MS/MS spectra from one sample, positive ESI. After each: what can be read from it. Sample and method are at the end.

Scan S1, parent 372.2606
strong (>30%): 89.0604 [C4H9O2+] 133.0863 [C6H13O3+] 327.2019 [C14H31O8+ (C2H7N lost)]
medium (5-30%): 86.0972 126.0554 147.0444 [C9H7O2+] 177.1125 [C8H17O4+] 239.1485 [C10H23O6+] 291.1637 372.2610 [C16H38NO8+ (precursor)]
Which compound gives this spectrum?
Ion C16H38NO8+, likely [M+NH4]+ of C16H34O8; structure open. Confidence 0.84. It comes off at 3.1 min.
Ranked candidates for C16H34O8 [M+NH4]+: CCOCCOCCOCCOCCOCCOCCOCCO: 30%; CCC(O)COCCOCCOCCOCCOCCOCCO: 5%; none of these: 65%

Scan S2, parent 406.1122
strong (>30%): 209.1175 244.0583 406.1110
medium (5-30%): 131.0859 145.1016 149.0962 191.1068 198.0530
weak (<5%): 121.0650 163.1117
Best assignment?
Candidate ion formulas, none certain: C19H20NO9+ (95% of fragment height). Mass differences fit C6H10O5 to 244.0583. Fragments with one fitting formula: 145.1016 C11H13+, 131.0859 C10H11+. It comes off at 3.1 min.

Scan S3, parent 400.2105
strong (>30%): 104.1075 [C5H14NO+] 184.0736 [C5H15NO4P+]
medium (5-30%): 86.0971 [C5H12N+] 125.0001 [C2H6O4P+] 382.1994 [C16H33NO7P+ (H2O lost)] 400.2103 [C16H35NO8P+ (precursor)]
weak (<5%): 97.1019 217.1434 [C11H21O4+]
What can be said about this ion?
A weak lead: LPC 8:0;O, C16H34NO8P, [M+H]+. Confidence 0.62. It comes off at 3.1 min.

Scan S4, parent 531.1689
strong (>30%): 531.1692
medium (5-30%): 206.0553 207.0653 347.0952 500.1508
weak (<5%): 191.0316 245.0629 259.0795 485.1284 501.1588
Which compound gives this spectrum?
Mass differences fit CH2O to 501.1588, C2H6O to 485.1284, C12H20O10 to 207.0653. It comes off at 3.1 min.

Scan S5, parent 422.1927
strong (>30%): 104.1076 [C5H14NO+] 363.1182 [C13H25NaO8P+ (C3H9N lost)]
medium (5-30%): 86.0971 [C5H12N+] 146.9820 [C2H5NaO4P+] 217.1437 [C11H21O4+] 239.1255 [C11H20NaO4+] 422.1917 [C16H34NNaO8P+ (precursor)]
weak (<5%): 84.0814 97.1018 319.0928
What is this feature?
A weak lead: LPC 8:0;O, C16H34NO8P, [M+Na]+. Confidence 0.82. It comes off at 3.1 min.

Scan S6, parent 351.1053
strong (>30%): 128.1186 175.0392 [C10H7O3+] 207.0655 [C11H11O4+] 351.1056 [C15H20NaO8+ (precursor)]
medium (5-30%): 83.0862 [C6H11+] 147.0442 [C9H7O2+] 185.0423 [C6H10NaO5+] 189.0527 [C9H10NaO3+] 277.1551 334.1767
Identity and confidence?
Ion formula probably C15H20NaO8+. Confidence 0.57. It comes off at 3.2 min.

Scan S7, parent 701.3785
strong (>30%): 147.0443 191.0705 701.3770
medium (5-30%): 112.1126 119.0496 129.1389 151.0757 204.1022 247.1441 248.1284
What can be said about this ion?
Fragments with one fitting formula: 129.1389 C7H17N2+, 112.1126 C7H14N+. It comes off at 3.2 min.

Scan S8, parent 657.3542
strong (>30%): 129.1388 [C7H17N2+] 147.0443 [C9H7O2+] 204.1022 [C12H14NO2+] 657.3506 [C34H49N4O9+ (precursor)]
medium (5-30%): 84.0812 [C5H10N+] 112.1125 [C7H14N+] 119.0497 [C8H7O+] 203.1182 [C12H15N2O+] 275.1757 [C16H23N2O2+] 437.2303 [C22H33N2O7+]
What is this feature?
Ion formula probably C34H49N4O9+. Confidence 0.74. It comes off at 3.2 min.
Ranked candidates for C34H48N4O9 [M+H]+: O=C1CC(c2ccc(O)cc2)NCCCNCCCCN(C(=O)C=Cc2ccc(OC3OC(CO)C(O)C(O)C3O)cc2)CCCN1 (in silico): 11%; O=C1CC(c2ccc(OC3OC(CO)C(O)C(O)C3O)cc2)NCCCNCCCCN(C(=O)C=Cc2ccc(O)cc2)CCCN1 (in silico): 3%; none of these: 86%

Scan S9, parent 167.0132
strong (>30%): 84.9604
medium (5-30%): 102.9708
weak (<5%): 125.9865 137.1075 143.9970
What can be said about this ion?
Reads as inorganic or metal-containing ion. Confidence 0.80. It comes off at 3.2 min.

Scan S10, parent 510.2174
strong (>30%): 185.0811 [C9H13O4+]
medium (5-30%): 85.0291 [C4H5O2+] 129.0551 [C6H9O3+] 153.0549 [C8H9O3+] 170.0572 197.0812 [C10H13O4+] 251.0928 [C13H15O5+] 277.1072 [C15H17O5+]
weak (<5%): 83.0498 [C5H7O+] 295.1185
Which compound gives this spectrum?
[M+NH4]+ of C21H32O13; a weak lead is COc1cc(OC2OC(CO)C(O)C(O)C2OC2OC(C)C(O)C(O)C2O)cc(OC)c1OC or something close to it. Confidence 0.52. It comes off at 3.2 min.

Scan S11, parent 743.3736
strong (>30%): 295.0969 321.0760 743.3729 [C35H51N8O10+ (precursor)]
medium (5-30%): 114.1031 [C5H12N3+] 157.1087 [C6H13N4O+] 267.1019 [C17H15O3+] 277.0860 293.0815 701.3514 [C34H49N6O10+ (CH2N2 lost)] 726.3457 [C35H48N7O10+ (NH3 lost)]
Which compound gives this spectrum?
[M+H]+ of C35H50N8O10; probably Hordatine B glucoside, COc1cc(C=CC(=O)NCCCCNC(=N)N)cc2c1OC(c1ccc(OC3OC(CO)C(O)C(O)C3O)cc1)C2C(=O)NCCCCNC(=N)N or a near isomer. Confidence 0.70. It comes off at 3.2 min.
Ranked candidates for C35H50N8O10 [M+H]+: Hordatine B glucoside, COc1cc(C=CC(=O)NCCCCNC(=N)N)cc2c1OC(c1ccc(OC3OC(CO)C(O)C(O)C3O)cc1)C2C(=O)NCCCCNC(=N)N: 70%; none of these: 30%

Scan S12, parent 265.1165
strong (>30%): 177.0549 [C10H9O3+ (CH9N2NaO lost)] 265.1167 [C11H18N2NaO4+ (precursor)]
medium (5-30%): 122.0716 145.0286 [C9H5O2+] 152.0320 [C5H7NNaO3+] 173.0595 [C11H9O2+ (H9N2NaO2 lost)]
weak (<5%): 84.0815 [C5H10N+] 145.0649 [C10H9O+] 205.0857 217.0867
Annotation?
Ion formula probably C11H18N2NaO4+. Confidence 0.73. It comes off at 3.3 min.

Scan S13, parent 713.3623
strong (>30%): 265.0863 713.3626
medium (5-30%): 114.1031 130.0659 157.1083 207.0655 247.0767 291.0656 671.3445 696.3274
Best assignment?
Fragments with one fitting formula: 157.1083 C6H13N4O+, 130.0659 C9H8N+. It comes off at 3.3 min.

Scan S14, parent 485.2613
strong (>30%): 86.0971 [C5H12N+] 132.1022 [C6H14NO2+] 197.1288 [C10H17N2O2+] 243.1343 [C11H19N2O4+]
medium (5-30%): 84.0451 [C4H6NO+] 129.0662 [C5H9N2O2+] 141.0660 [C6H9N2O2+] 225.1236 [C11H17N2O3+]
weak (<5%): 110.0718 [C5H8N3+] 213.1244
What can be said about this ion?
Ion formula probably C22H37N4O8+. Confidence 0.90. It comes off at 3.3 min.

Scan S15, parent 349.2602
strong (>30%): 112.1125 [C7H14N+] 129.1389 [C7H17N2+] 155.1180 [C8H15N2O+] 204.1021 [C12H14NO2+] 275.1755 [C16H23N2O2+ (C3H10N2 lost)] 349.2600 [C19H33N4O2+ (precursor)]
medium (5-30%): 84.0814 [C5H10N+] 98.0970 [C6H12N+] 100.0762 [C5H10NO+] 169.1337 [C9H17N2O+]
Identity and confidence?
Ion formula probably C19H33N4O2+. Confidence 0.61. It comes off at 3.3 min.
Ranked candidates for C19H32N4O2 [M+H]+: 8-(4-hydroxyphenyl)-1,5,9,13-tetrazacycloheptadecan-6-one, OC1=NCCCNCCCCNCCCNC(c2ccc(O)cc2)C1 (in silico): 9%; 8-(3-hydroxyphenyl)-1,5,9,13-tetrazacycloheptadecan-6-one, O=C1CC(c2cccc(O)c2)NCCCNCCCCNCCCN1: 4%; NCCCNCCCCNCCCNC(=O)C=Cc1ccc(O)cc1 (in silico): 3%; none of these: 84%

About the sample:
Organism or sample type: Mus musculus
MS platform: Q Exactive
Preparation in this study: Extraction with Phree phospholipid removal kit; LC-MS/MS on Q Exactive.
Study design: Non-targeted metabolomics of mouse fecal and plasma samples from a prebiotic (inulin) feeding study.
Extract: Phree phospholipid removal kit
Treatment: inulin prebiotic
Study: Plasma and Fecal Samples
